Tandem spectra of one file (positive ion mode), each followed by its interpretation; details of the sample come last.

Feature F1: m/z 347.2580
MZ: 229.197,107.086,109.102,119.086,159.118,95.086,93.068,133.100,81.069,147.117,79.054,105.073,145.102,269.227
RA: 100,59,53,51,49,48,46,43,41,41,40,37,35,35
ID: Ion formula C22H35O3+; adduct and structure open. (p = 0.98). Eluted at 646 s.
Peak assignments: 269.227: C20H29+ (C2H6O3 lost) | 159.118: C12H15+ | 147.117: C11H15+ | 145.102: C11H13+ | 119.086: C9H11+ | 109.102: C8H13+ | 107.086: C8H11+ | 95.086: C7H11+ | 81.069: C6H9+ | 79.054: C6H7+

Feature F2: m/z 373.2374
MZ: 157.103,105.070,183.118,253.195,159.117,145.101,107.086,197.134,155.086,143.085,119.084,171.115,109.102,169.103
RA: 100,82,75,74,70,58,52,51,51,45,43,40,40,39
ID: Likely formula C23H32O4 ([M+H]+, ion C23H33O4+). (p = 0.80). Eluted at 563 s.
Peak assignments: 253.195: C19H25+ | 183.118: C14H15+ | 159.117: C12H15+ | 155.086: C12H11+ | 145.101: C11H13+ | 143.085: C11H11+ | 109.102: C8H13+ | 107.086: C8H11+ | 105.070: C8H9+

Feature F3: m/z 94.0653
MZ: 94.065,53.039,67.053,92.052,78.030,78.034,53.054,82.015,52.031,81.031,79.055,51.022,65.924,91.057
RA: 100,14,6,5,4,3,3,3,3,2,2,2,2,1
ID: Ion formula C6H8N+; adduct and structure open. This scan alone may not settle the call. Eluted at 625 s.

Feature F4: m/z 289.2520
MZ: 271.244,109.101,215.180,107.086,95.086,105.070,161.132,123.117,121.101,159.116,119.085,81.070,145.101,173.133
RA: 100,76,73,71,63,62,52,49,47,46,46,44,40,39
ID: Ion formula C20H33O+; adduct and structure open. (p = 1.00). Eluted at 621 s.
Peak assignments: 215.180: C16H23+ (C4H10O lost) | 173.133: C13H17+ | 161.132: C12H17+ | 159.116: C12H15+ | 145.101: C11H13+ | 123.117: C9H15+ | 121.101: C9H13+ | 119.085: C9H11+ | 109.101: C8H13+ | 107.086: C8H11+ | 105.070: C8H9+ | 95.086: C7H11+ | 81.070: C6H9+

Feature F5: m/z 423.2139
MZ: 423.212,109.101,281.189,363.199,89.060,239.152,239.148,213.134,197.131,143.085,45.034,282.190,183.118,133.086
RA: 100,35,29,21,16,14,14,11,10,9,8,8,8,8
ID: Tentative composition C24H32NaO5+. Eluted at 602 s.

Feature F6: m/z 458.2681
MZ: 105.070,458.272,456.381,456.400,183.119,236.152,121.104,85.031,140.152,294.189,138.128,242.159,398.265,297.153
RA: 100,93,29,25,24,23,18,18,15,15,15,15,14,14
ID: Small ions: 138.128 C9H16N+, 105.070 C8H9+. No formula scored well. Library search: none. Eluted at 634 s.

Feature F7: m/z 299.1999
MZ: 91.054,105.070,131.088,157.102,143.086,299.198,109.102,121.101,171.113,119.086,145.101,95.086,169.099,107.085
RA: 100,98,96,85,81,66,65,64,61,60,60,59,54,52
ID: Small ions: 157.102 C12H13+, 145.101 C11H13+, 143.086 C11H11+, 121.101 C9H13+, 119.086 C9H11+, 109.102 C8H13+, 107.085 C8H11+, 105.070 C8H9+, 95.086 C7H11+, 91.054 C7H7+. No formula scored well. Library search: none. Eluted at 594 s.

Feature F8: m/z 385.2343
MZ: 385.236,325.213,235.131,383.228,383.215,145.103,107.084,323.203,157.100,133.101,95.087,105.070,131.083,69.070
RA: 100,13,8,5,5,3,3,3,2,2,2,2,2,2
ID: Likely formula C22H34O4 ([M+Na]+, ion C22H34NaO4+). (p = 0.76). Eluted at 586 s.
Peak assignments: 385.236: precursor | 325.213: C20H30NaO2+ (C2H4O2 lost) | 157.100: C12H13+ | 133.101: C10H13+ | 105.070: C8H9+ | 69.070: C5H9+
Ranked candidates for C22H34O4 [M+Na]+: Rotundifuran, CC(=O)OC1CC(C)C(O)(CCc2ccoc2)C2(C)CCCC(C)(C)C12 (15%) | Epoxysiderol, CC(=O)OC1CC2C(C)(CO)CCCC2(C)C2CCC3CC12C1OC31C (4%) | not listed (81%)

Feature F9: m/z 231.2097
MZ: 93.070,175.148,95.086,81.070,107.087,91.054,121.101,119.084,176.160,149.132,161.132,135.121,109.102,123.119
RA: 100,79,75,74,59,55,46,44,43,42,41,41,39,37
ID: Ion formula C17H27+; adduct and structure open. Eluted at 624 s.

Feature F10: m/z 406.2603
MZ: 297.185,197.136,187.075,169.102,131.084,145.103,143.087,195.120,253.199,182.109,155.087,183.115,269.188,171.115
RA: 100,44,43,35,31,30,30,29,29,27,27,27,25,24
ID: No formula scored well. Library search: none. Eluted at 592 s.

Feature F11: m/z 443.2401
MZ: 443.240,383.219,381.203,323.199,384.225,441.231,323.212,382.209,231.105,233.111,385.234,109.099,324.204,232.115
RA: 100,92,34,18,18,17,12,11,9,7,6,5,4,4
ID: Ion formula C24H36NaO6+; adduct and structure open. This scan alone may not settle the call. (p = 0.97). Eluted at 576 s.
Peak assignments: 443.240: precursor | 385.234: C22H34NaO4+ (C2H2O2 lost) | 383.219: C22H32NaO4+ (C2H4O2 lost) | 381.203: C22H30NaO4+ (C2H6O2 lost)

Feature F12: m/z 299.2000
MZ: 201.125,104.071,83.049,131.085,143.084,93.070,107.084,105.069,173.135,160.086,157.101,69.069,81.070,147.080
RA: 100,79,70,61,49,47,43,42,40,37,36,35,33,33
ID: Ion formula C20H27O2+; adduct and structure open. Eluted at 555 s.

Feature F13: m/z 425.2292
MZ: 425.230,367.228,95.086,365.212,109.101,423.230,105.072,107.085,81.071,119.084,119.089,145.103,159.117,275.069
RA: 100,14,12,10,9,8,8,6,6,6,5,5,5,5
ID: Tentative composition C24H34NaO5+. Eluted at 609 s.

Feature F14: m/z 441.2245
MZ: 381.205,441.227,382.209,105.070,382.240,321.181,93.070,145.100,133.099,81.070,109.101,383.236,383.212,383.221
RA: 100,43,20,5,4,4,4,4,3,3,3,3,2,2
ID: Likely formula C24H34O6 ([M+Na]+, ion C24H34NaO6+). Likely class: Prenol lipids. (p = 0.75). Eluted at 585 s.
Peak assignments: 441.227: precursor | 321.181: C20H26NaO2+ | 105.070: C8H9+

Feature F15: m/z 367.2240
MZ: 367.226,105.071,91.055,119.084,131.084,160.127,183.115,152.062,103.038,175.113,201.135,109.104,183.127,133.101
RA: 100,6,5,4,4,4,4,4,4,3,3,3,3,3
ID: Tentative composition C22H32NaO3+. Likely class: Prenol lipids. (p = 0.87). Eluted at 637 s.
Peak assignments: 367.226: precursor | 152.062: C12H8+• | 133.101: C10H13+ | 105.071: C8H9+ | 91.055: C7H7+
Ranked candidates for C22H32O3 [M+Na]+: Medrysone, CC(=O)C1CCC2C3CC(C)C4=CC(=O)CCC4(C)C3C(O)CC12C (10%) | Metenolone acetate, CC(=O)OC1CCC2C3CCC4CC(=O)C=C(C)C4(C)C3CCC12C (4%) | not listed (86%)

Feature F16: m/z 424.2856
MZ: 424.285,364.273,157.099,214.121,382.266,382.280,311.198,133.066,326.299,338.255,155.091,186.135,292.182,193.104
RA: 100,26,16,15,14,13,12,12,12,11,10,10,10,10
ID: No formula scored well. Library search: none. Eluted at 631 s.

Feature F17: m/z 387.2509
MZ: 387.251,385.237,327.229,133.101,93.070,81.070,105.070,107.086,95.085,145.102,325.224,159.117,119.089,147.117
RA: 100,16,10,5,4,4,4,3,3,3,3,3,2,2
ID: Tentative composition C24H35O4+. (p = 0.69). Eluted at 595 s.
Peak assignments: 387.251: precursor | 159.117: C12H15+ | 147.117: C11H15+ | 145.102: C11H13+ | 133.101: C10H13+ | 107.086: C8H11+ | 105.070: C8H9+ | 95.085: C7H11+ | 93.070: C7H9+ | 81.070: C6H9+
Ranked candidates for C24H34O4 [M+H]+: Bufalin, CC12CCC(O)CC1CCC1C2CCC2(C)C(c3ccc(=O)oc3)CCC12O (12%) | not listed (88%)

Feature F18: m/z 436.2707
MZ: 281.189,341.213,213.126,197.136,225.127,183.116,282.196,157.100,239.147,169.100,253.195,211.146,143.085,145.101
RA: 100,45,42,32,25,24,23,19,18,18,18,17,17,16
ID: Small ions: 169.100 C13H13+, 157.100 C12H13+, 145.101 C11H13+, 143.085 C11H11+. No formula scored well. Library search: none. Eluted at 568 s.

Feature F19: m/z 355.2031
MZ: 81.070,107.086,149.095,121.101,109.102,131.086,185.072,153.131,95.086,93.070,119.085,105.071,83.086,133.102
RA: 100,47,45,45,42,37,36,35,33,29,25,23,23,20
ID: Small ions: 131.086 C10H11+, 121.101 C9H13+, 119.085 C9H11+, 109.102 C8H13+, 107.086 C8H11+, 105.071 C8H9+, 95.086 C7H11+, 93.070 C7H9+, 83.086 C6H11+, 81.070 C6H9+. No formula scored well. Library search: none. Eluted at 610 s.

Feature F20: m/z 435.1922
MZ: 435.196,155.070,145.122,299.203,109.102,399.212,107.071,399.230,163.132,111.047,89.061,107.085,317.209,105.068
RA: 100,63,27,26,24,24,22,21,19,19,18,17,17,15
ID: Likely formula C28H28O3 ([M+Na]+, ion C28H28NaO3+). Likely class: Prenol lipids. (p = 0.81). Eluted at 581 s.
Peak assignments: 435.196: precursor | 163.132: C8H19O3+ | 155.070: C8H11O3+ | 145.122: C8H17O2+ | 109.102: C8H13+ | 107.085: C8H11+ | 107.071: C4H11O3+
Ranked candidates for C28H28O3 [M+Na]+: Adapalene, COc1ccc(-c2ccc3cc(C(=O)O)ccc3c2)cc1C12CC3CC(CC(C3)C1)C2 (46%) | not listed (54%)

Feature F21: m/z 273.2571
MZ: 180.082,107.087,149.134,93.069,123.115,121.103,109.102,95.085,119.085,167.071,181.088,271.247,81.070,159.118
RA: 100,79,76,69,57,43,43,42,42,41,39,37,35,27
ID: Ion formula C20H33+; adduct and structure open. This scan alone may not settle the call. Eluted at 643 s.

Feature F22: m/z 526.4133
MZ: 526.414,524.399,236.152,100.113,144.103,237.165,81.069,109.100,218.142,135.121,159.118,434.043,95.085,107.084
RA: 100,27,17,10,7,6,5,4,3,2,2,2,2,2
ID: Small ions: 144.103 C7H14NO2+, 109.100 C8H13+, 100.113 C6H14N+, 95.085 C7H11+, 81.069 C6H9+. No formula scored well. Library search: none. Eluted at 570 s.

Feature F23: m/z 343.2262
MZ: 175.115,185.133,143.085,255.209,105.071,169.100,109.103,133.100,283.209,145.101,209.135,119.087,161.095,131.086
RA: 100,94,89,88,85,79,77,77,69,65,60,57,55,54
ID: Ion formula C22H31O3+; adduct and structure open. Eluted at 611 s.

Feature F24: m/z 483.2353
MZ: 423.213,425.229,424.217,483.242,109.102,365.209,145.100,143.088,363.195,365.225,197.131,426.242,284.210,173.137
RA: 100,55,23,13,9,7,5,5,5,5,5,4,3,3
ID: Likely formula C26H36O7 ([M+Na]+, ion C26H36NaO7+). (p = 0.90). Eluted at 585 s.
Peak assignments: 425.229: C24H34NaO5+ (C2H2O2 lost) | 423.213: C24H32NaO5+ (C2H4O2 lost) | 365.209: C22H30NaO3+ | 109.102: C8H13+

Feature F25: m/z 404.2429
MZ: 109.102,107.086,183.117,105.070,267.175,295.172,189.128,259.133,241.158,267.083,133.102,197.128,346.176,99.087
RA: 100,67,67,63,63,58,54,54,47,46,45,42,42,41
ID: Tentative composition C23H34NO5+. Eluted at 570 s.

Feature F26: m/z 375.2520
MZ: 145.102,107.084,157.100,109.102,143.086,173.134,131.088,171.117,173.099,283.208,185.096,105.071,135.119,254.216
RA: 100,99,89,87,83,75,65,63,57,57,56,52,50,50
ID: Ion formula C23H35O4+; adduct and structure open. Eluted at 624 s.

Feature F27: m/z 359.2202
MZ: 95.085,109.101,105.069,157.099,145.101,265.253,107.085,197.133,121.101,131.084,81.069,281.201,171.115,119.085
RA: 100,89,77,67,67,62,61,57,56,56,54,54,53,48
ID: Ion formula C22H31O4+; adduct and structure open. Eluted at 566 s.

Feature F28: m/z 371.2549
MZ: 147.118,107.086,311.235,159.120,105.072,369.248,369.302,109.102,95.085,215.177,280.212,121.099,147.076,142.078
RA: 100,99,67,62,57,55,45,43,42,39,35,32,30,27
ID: Tentative composition C22H36NaO3+. Eluted at 644 s.

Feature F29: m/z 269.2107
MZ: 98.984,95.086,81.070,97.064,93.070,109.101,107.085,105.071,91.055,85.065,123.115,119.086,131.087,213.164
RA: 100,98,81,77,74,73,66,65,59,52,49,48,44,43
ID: Tentative composition C16H29O3+. (p = 0.84). Eluted at 561 s.
Peak assignments: 131.087: C10H11+ | 119.086: C9H11+ | 109.101: C8H13+ | 107.085: C8H11+ | 105.071: C8H9+ | 97.064: C6H9O+ | 95.086: C7H11+ | 93.070: C7H9+ | 85.065: C5H9O+ | 81.070: C6H9+

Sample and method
Sample origin: Dictyotales
Mass spectrometer: UHPLC-ESI-MS qTof
Preparation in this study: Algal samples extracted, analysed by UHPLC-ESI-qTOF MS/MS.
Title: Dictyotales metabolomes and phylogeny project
